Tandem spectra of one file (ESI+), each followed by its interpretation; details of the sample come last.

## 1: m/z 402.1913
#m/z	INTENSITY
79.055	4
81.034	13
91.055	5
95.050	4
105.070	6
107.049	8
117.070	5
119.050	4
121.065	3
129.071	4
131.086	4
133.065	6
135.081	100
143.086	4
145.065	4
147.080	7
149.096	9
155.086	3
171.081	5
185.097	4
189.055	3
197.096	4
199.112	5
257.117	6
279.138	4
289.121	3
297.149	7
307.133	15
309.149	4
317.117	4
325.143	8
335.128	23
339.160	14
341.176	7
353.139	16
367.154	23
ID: Tentative composition C22H28NO6+. Eluted at 348 s.
Peak assignments: 81.034 C5H5O+ | 91.055 C7H7+ | 95.050 C6H7O+ | 105.070 C8H9+ | 107.049 C7H7O+ | 117.070 C9H9+ | 131.086 C10H11+ | 133.065 C9H9O+ | 135.081 C9H11O+ | 147.080 C10H11O+ | 149.096 C10H13O+ | 171.081 C12H11O+ | 197.096 C14H13O+ | 199.112 C14H15O+ | 297.149 C19H21O3+ | 307.133 C20H19O3+ | 309.149 C20H21O3+ | 317.117 C21H17O3+ | 325.143 C20H21O4+ | 335.128 C21H19O4+ | 339.160 C21H23O4+ | 341.176 C21H25O4+ | 353.139 C21H21O5+ | 367.154 C22H23O5+

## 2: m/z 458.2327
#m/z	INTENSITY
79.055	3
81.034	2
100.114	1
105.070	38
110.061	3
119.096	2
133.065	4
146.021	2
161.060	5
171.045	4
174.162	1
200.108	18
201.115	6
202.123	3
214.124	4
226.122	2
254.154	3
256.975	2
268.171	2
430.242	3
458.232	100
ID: Ranked ion formulas (unconfirmed): C29H32NO4+, score 0.85. Assuming C29H32NO4+: assigned ions: 254.154 C17H20NO+, 226.122 C15H16NO+, 214.124 C14H16NO+, 202.123 C13H16NO+, 200.108 C13H14NO+, 171.045 C11H7O2+, 161.060 C10H9O2+, 133.065 C9H9O+, 110.061 C6H8NO+, 105.070 C8H9+, 81.034 C5H5O+, 79.055 C6H7+. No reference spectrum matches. Eluted at 350 s.

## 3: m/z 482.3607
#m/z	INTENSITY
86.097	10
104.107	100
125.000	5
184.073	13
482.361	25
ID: Probably LPC O-16:0, C24H52NO6P, as [M+H]+. Eluted at 353 s.
Peak assignments: 86.097 C5H12N+ | 104.107 C5H14NO+ | 125.000 C2H6O4P+ | 184.073 C5H15NO4P+ | 482.361 C24H53NO6P+ (precursor)

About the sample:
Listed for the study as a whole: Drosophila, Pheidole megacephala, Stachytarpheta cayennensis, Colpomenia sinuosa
MS platform: Q Exactive
Extract: methanol-water (4:1)
Latitude and longitude as deposited: 21.64 N, 158.07 W
Method: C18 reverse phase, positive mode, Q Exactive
Material: insect
Study: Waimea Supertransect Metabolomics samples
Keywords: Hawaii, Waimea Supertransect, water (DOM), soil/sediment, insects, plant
